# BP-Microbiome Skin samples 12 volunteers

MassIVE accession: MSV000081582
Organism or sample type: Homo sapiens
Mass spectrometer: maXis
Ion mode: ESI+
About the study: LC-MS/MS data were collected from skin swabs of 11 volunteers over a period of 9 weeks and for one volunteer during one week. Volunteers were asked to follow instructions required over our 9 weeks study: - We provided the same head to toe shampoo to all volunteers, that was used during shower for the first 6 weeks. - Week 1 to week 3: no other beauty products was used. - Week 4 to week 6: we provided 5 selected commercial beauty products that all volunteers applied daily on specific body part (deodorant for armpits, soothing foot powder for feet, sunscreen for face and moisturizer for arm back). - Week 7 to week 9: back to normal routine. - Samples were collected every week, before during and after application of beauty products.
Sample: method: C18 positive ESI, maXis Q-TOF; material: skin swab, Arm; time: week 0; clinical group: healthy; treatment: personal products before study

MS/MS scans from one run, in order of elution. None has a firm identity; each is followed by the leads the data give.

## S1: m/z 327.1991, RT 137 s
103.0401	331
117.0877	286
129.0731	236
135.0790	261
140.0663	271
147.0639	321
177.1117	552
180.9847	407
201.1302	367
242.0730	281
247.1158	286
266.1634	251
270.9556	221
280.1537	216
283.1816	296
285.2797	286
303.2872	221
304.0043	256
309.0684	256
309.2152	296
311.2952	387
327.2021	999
Ion formula probably C14H31O8+. This scan alone may not settle the call. Much of the strong signal is not assigned to this ion.

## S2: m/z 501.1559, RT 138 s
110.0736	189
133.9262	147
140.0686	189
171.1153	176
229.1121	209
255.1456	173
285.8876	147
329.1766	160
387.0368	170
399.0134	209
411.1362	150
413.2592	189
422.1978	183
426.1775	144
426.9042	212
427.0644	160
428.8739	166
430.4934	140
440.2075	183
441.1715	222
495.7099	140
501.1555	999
Ion formula probably C20H30NaO13+. Another ion of the same compound would help confirm this. Much of the strong signal is not assigned to this ion.

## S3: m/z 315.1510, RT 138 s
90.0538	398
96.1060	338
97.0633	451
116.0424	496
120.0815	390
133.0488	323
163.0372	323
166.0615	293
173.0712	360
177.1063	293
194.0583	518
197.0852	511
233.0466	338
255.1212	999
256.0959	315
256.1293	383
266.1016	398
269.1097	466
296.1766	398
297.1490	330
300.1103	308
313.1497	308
Precursor loses C2H6O to 269.1097. Small ions: 120.0815 C8H10N+, 90.0538 C3H8NO2+. No formula scored well. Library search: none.

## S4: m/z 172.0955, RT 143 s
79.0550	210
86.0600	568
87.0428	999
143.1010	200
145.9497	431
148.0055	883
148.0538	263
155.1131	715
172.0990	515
Small ions: 87.0428 C4H7O2+, 86.0600 C4H8NO+. No formula scored well. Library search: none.

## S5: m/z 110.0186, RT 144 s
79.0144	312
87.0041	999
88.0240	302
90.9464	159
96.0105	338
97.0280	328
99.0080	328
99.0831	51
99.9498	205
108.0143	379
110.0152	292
Reads as magnesium adduct ion (MgC2H7O2Na+). This scan alone may not settle the call.

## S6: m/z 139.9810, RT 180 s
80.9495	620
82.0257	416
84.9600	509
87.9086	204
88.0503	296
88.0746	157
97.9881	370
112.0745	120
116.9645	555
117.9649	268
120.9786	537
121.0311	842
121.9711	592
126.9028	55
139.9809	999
Likely inorganic or metal-containing ion. This scan alone may not settle the call.

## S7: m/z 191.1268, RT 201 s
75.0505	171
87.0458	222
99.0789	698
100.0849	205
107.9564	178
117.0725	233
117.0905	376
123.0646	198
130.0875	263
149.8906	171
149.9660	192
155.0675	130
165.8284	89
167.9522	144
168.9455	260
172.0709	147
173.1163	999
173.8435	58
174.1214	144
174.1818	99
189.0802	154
Ion formula C9H19O4+; adduct and structure open. This scan alone may not settle the call.

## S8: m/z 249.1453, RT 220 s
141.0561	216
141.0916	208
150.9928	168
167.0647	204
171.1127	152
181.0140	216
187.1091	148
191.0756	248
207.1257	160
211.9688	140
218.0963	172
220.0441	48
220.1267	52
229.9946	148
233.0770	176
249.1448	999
Ion formula probably C13H22NaO3+. Another ion of the same compound would help confirm this. Much of the strong signal is not assigned to this ion.

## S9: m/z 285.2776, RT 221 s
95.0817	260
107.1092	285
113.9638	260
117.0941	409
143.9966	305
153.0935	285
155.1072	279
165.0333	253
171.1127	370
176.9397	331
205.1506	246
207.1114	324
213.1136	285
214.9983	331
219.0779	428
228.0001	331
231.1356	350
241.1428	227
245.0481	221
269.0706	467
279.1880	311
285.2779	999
Ion formula probably C18H37O2+. This scan alone may not settle the call. Much of the strong signal is not assigned to this ion.

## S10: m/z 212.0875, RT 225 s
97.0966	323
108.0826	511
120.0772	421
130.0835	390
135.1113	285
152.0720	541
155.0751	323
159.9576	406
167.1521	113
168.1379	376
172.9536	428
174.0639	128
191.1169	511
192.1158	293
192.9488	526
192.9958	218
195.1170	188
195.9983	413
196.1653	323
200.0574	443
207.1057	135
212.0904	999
Ion formula probably C8H15NNaO4+. Another ion of the same compound would help confirm this. Much of the strong signal is not assigned to this ion.

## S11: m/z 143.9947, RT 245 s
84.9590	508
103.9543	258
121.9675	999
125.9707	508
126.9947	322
Likely inorganic or metal-containing ion.

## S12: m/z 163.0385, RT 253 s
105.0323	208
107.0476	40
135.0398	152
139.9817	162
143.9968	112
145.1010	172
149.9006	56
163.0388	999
Ion formula probably C9H7O3+.

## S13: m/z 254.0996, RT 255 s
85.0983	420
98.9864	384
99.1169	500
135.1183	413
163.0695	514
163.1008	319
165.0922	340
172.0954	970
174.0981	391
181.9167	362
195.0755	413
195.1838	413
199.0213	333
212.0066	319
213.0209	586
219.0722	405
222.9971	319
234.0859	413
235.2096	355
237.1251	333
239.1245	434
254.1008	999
Small ions: 99.1169 C7H15+. No formula scored well. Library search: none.

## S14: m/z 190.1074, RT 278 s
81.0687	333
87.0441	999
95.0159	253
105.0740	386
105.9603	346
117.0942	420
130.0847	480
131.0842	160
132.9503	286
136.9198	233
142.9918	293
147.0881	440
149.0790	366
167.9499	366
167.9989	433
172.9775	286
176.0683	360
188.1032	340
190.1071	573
Ion formula probably C8H16NO4+. Much of the strong signal is not assigned to this ion.

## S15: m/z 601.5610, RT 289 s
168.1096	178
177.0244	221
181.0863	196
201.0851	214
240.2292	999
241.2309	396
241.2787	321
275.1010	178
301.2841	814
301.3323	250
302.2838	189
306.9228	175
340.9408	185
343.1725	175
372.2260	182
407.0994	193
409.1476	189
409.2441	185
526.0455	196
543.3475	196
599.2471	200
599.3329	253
Ion formula probably C34H73N4O4+. This scan alone may not settle the call. Much of the strong signal is not assigned to this ion.

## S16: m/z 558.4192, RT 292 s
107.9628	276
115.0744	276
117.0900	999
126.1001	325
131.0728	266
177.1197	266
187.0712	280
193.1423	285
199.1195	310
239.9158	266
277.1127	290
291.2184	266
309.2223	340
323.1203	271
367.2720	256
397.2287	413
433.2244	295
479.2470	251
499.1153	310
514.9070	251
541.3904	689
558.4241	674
Ion formula probably C27H60NO10+. This spectrum alone may not be enough to confirm it. Much of the strong signal is not assigned to this ion.

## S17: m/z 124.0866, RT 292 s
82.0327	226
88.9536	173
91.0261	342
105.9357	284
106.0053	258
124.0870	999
Ion formula C6H10N3+; adduct and structure open. This scan alone may not settle the call.

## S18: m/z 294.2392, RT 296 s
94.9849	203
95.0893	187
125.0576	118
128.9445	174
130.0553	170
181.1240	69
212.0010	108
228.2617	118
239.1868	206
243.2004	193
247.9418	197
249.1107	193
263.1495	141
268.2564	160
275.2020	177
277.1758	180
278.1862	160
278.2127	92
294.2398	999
Ion formula probably C16H33NNaO2+. Another ion of the same compound would help confirm this. Much of the strong signal is not assigned to this ion.

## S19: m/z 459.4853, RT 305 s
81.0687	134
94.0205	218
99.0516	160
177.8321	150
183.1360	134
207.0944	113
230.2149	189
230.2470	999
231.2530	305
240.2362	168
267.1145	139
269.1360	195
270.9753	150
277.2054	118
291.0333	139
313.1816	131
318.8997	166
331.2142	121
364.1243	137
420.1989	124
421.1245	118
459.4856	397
Ion formula probably C28H63N2O2+. This scan alone may not settle the call. Much of the strong signal is not assigned to this ion.

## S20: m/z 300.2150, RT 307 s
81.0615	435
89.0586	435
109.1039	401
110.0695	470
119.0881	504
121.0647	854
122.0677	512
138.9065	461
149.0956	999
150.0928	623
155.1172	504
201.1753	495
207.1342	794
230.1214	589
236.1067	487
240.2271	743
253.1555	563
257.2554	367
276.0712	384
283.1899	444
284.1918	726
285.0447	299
Precursor loses NH3 to 283.1899. Small ions: 89.0586 C4H9O2+. No formula scored well. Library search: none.

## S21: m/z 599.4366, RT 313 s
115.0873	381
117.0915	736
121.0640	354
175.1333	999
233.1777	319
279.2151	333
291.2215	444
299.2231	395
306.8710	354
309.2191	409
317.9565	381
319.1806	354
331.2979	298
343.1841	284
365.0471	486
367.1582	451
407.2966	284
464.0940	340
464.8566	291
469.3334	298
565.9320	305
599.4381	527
Ion formula probably C30H63O11+. This scan alone may not settle the call. Much of the strong signal is not assigned to this ion.

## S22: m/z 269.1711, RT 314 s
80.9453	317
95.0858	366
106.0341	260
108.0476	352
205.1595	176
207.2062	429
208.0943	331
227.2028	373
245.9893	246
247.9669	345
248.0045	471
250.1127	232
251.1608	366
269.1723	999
Ion formula C13H26NaO4+; adduct and structure open. Another ion of the same compound would help confirm this. Much of the strong signal is not assigned to this ion.
